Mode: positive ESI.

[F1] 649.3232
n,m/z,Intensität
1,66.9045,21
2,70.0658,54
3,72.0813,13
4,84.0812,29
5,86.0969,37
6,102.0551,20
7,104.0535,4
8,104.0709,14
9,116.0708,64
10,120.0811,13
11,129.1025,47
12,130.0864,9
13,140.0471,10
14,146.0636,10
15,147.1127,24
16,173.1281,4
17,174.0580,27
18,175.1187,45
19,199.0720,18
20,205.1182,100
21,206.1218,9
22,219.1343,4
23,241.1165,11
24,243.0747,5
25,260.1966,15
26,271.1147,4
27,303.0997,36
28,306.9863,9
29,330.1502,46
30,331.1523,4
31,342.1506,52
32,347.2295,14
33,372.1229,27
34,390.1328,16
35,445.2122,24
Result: Ion formula probably C35H45N4O8+. (p = 0.57). Elutes at 54 s.
Assigned peaks: 70.0658 C4H8N+ | 72.0813 C4H10N+ | 84.0812 C5H10N+ | 86.0969 C5H12N+ | 102.0551 C4H8NO2+ | 104.0709 C4H10NO2+ | 116.0708 C5H10NO2+ | 120.0811 C8H10N+ | 129.1025 C6H13N2O+ | 130.0864 C6H12NO2+ | 147.1127 C6H15N2O2+ | 173.1281 C8H17N2O2+ | 175.1187 C6H15N4O2+ | 199.0720 C8H11N2O4+ | 205.1182 C8H17N2O4+ | 219.1343 C9H19N2O4+ | 271.1147 C8H19N2O8+ | 330.1502 C22H20NO2+ | 342.1506 C23H20NO2+ | 347.2295 C15H31N4O5+ | 445.2122 C27H29N2O4+

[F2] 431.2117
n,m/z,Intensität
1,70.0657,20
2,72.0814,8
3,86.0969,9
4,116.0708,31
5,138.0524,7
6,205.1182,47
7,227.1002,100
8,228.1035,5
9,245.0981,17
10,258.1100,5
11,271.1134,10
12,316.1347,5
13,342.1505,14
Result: Fragments with one fitting formula: 116.0708 C5H10NO2+, 86.0969 C5H12N+, 72.0814 C4H10N+, 70.0657 C4H8N+. Elutes at 54 s.

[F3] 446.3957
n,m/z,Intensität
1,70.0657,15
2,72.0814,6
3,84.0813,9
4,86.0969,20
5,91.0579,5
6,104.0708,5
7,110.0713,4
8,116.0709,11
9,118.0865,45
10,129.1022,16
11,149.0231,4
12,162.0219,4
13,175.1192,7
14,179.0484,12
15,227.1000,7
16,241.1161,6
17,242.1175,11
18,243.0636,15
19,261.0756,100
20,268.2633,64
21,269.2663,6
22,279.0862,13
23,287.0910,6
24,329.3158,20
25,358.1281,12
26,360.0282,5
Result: Fragments with one fitting formula: 129.1022 C6H13N2O+, 118.0865 C5H12NO2+, 116.0709 C5H10NO2+, 86.0969 C5H12N+, 84.0813 C5H10N+, 72.0814 C4H10N+, 70.0657 C4H8N+. Elutes at 54 s.

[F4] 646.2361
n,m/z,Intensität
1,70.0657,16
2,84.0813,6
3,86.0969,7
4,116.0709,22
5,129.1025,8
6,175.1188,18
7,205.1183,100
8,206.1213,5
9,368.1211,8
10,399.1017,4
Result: Fragments with one fitting formula: 129.1025 C6H13N2O+, 116.0709 C5H10NO2+, 86.0969 C5H12N+, 84.0813 C5H10N+, 70.0657 C4H8N+. Elutes at 55 s.

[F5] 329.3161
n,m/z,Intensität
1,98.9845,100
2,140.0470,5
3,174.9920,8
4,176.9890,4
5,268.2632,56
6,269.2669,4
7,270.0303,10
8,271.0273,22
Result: Ion C19H41N2O2+, likely [M+H]+ of C19H40N2O2; structure open. Much of the strong signal is not assigned to this ion. Elutes at 56 s.

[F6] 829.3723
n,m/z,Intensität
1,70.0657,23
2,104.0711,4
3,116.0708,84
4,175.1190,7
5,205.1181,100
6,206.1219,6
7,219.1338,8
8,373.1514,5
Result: Fragments with one fitting formula: 116.0708 C5H10NO2+, 70.0657 C4H8N+. Elutes at 56 s.

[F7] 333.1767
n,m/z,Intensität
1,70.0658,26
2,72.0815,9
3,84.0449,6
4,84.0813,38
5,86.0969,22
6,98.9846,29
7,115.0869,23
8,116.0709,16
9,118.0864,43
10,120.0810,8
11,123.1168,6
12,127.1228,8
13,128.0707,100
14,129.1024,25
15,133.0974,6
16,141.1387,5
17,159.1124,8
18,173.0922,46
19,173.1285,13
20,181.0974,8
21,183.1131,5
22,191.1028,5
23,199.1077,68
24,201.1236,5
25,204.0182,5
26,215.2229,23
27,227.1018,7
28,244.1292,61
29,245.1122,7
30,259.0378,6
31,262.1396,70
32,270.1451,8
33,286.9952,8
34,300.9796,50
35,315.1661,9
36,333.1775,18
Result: Ion C13H25N4O6+, likely [M+H]+ of C13H24N4O6; structure open. (p = 0.78). Elutes at 57 s.
Assigned peaks: 70.0658 C4H8N+ | 72.0815 C4H10N+ | 84.0449 C4H6NO+ | 84.0813 C5H10N+ | 86.0969 C5H12N+ | 115.0869 C5H11N2O+ | 116.0709 C5H10NO2+ | 118.0864 C5H12NO2+ | 120.0810 C8H10N+ | 123.1168 C9H15+ | 127.1228 C7H15N2+ | 128.0707 C6H10NO2+ | 129.1024 C6H13N2O+ | 133.0974 C5H13N2O2+ | 141.1387 C8H17N2+ | 159.1124 C7H15N2O2+ | 173.0922 C7H13N2O3+ | 173.1285 C8H17N2O2+ | 181.0974 C9H13N2O2+ | 183.1131 C9H15N2O2+ | 191.1028 C7H15N2O4+ | 199.1077 C9H15N2O3+ | 201.1236 C9H17N2O3+ | 244.1292 C10H18N3O4+ loss of C3H7NO2 | 262.1396 C10H20N3O5+ loss of C3H5NO | 270.1451 C12H20N3O4+ loss of CH5NO2 | 333.1775 C13H25N4O6+ (precursor)

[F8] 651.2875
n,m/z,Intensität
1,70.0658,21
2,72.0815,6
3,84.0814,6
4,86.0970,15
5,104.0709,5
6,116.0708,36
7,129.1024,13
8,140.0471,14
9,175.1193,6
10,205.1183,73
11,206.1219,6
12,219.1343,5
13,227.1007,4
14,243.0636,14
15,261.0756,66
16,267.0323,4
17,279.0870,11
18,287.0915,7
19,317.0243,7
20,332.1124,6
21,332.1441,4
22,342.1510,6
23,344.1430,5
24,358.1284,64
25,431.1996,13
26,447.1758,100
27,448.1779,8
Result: Fragments with one fitting formula: 129.1024 C6H13N2O+, 116.0708 C5H10NO2+, 104.0709 C4H10NO2+, 86.0970 C5H12N+, 84.0814 C5H10N+, 72.0815 C4H10N+, 70.0658 C4H8N+. Elutes at 57 s.

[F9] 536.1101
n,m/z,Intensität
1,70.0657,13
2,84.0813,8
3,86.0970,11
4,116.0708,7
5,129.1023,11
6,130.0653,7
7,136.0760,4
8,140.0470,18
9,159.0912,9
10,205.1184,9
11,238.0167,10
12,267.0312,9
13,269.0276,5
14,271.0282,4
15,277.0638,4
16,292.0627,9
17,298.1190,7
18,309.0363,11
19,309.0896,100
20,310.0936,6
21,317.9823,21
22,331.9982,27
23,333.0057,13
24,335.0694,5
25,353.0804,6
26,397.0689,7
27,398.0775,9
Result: Fragments with one fitting formula: 130.0653 C9H8N+, 129.1023 C6H13N2O+, 116.0708 C5H10NO2+, 86.0970 C5H12N+, 84.0813 C5H10N+, 70.0657 C4H8N+. Elutes at 57 s.

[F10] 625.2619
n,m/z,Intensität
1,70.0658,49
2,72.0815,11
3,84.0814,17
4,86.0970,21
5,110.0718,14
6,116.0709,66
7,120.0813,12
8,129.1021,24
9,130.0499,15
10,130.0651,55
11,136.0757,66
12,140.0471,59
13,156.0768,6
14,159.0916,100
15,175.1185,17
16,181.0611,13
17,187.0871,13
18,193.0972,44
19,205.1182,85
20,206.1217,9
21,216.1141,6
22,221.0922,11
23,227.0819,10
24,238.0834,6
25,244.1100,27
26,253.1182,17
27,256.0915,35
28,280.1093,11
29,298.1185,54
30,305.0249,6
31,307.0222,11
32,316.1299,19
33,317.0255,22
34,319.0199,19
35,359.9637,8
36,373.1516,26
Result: Ion formula probably C30H37N6O9+. (p = 0.57). Elutes at 57 s.
Assigned peaks: 70.0658 C4H8N+ | 72.0815 C4H10N+ | 84.0814 C5H10N+ | 86.0970 C5H12N+ | 110.0718 C5H8N3+ | 116.0709 C5H10NO2+ | 120.0813 C8H10N+ | 129.1021 C6H13N2O+ | 130.0499 C5H8NO3+ | 130.0651 C9H8N+ | 136.0757 C8H10NO+ | 140.0471 C7H8O3+• | 156.0768 C6H10N3O2+ | 159.0916 C10H11N2+ | 175.1185 C6H15N4O2+ | 181.0611 C8H9N2O3+ | 187.0871 C11H11N2O+ | 193.0972 C10H13N2O2+ | 205.1182 C8H17N2O4+ | 216.1141 C12H14N3O+ | 221.0922 C11H13N2O3+ | 227.0819 C13H11N2O2+ | 238.0834 C10H12N3O4+ | 244.1100 C15H16O3+• | 253.1182 C12H17N2O4+ | 280.1093 C16H14N3O2+ | 316.1299 C16H18N3O4+ | 317.0255 C8H7N5O9+• | 319.0199 C13H7N2O8+ | 373.1516 C18H21N4O5+

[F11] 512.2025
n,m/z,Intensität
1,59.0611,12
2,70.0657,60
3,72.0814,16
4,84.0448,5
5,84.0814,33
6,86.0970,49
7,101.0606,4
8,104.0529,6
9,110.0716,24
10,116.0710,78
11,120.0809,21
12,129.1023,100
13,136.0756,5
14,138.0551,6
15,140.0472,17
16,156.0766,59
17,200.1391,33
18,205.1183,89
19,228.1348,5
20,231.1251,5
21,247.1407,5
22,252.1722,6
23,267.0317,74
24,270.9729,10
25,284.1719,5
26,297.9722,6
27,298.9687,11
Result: Fragments with one fitting formula: 138.0551 C7H8NO2+, 136.0756 C8H10NO+, 129.1023 C6H13N2O+, 120.0809 C8H10N+, 116.0710 C5H10NO2+, 110.0716 C5H8N3+, 86.0970 C5H12N+, 84.0814 C5H10N+, 72.0814 C4H10N+, 70.0657 C4H8N+. Elutes at 57 s.

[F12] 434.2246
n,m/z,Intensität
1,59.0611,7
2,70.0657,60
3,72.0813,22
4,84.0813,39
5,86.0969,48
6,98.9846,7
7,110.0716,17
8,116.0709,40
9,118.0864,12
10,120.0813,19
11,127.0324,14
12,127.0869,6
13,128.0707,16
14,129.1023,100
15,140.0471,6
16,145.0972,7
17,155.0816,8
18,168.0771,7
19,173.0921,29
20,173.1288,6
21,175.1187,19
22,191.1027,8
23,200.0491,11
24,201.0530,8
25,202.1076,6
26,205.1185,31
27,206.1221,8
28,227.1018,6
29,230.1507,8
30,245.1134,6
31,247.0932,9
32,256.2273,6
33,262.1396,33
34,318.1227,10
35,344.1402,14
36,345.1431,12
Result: Formula candidates: C17H32N5O8+ 0.12. Fragments with one fitting formula: 173.1288 C8H17N2O2+, 173.0921 C7H13N2O3+, 168.0771 C7H10N3O2+, 155.0816 C7H11N2O2+, 145.0972 C6H13N2O2+, 129.1023 C6H13N2O+, 128.0707 C6H10NO2+, 127.0869 C6H11N2O+, 120.0813 C8H10N+, 118.0864 C5H12NO2+, 116.0709 C5H10NO2+, 110.0716 C5H8N3+, 86.0969 C5H12N+, 84.0813 C5H10N+, 72.0813 C4H10N+, 70.0657 C4H8N+, 59.0611 C2H7N2+. Elutes at 57 s.

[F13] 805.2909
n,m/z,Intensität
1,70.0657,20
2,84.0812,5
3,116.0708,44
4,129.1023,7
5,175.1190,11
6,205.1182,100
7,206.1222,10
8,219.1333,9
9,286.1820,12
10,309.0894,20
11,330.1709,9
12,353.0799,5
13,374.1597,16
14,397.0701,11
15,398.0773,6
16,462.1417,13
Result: Fragments with one fitting formula: 129.1023 C6H13N2O+, 116.0708 C5H10NO2+, 84.0812 C5H10N+, 70.0657 C4H8N+. Elutes at 58 s.

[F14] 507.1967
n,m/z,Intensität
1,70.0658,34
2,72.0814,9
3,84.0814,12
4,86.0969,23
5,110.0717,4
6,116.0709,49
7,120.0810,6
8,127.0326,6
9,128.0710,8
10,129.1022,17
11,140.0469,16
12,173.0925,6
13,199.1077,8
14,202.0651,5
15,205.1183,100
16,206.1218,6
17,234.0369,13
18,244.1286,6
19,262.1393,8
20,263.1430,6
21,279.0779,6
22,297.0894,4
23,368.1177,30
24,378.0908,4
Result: Fragments with one fitting formula: 173.0925 C7H13N2O3+, 129.1022 C6H13N2O+, 128.0710 C6H10NO2+, 120.0810 C8H10N+, 116.0709 C5H10NO2+, 86.0969 C5H12N+, 84.0814 C5H10N+, 72.0814 C4H10N+, 70.0658 C4H8N+. Elutes at 58 s.

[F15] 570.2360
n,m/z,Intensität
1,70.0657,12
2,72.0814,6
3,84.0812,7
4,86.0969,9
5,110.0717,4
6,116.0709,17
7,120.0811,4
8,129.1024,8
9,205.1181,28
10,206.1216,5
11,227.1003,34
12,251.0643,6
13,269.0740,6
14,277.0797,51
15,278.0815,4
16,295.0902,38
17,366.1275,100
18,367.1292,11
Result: Fragments with one fitting formula: 129.1024 C6H13N2O+, 116.0709 C5H10NO2+, 86.0969 C5H12N+, 84.0812 C5H10N+, 72.0814 C4H10N+, 70.0657 C4H8N+. Elutes at 58 s.

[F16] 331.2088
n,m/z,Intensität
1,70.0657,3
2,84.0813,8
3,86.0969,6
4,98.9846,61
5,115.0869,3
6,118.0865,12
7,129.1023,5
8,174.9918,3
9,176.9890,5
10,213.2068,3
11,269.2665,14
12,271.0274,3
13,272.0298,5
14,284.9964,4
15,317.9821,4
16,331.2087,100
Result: Fragments with one fitting formula: 129.1023 C6H13N2O+, 118.0865 C5H12NO2+, 86.0969 C5H12N+, 84.0813 C5H10N+, 70.0657 C4H8N+. Elutes at 58 s.

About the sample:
Species: Bathymodiolus brooksi
Acquired on: Q Exactive
Study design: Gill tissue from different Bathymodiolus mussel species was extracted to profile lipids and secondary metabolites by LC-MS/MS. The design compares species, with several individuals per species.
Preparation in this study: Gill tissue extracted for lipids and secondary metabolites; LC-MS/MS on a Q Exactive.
This injection: material: gill tissue
Title: Bathymodiolus comp
Keywords: metabolomics
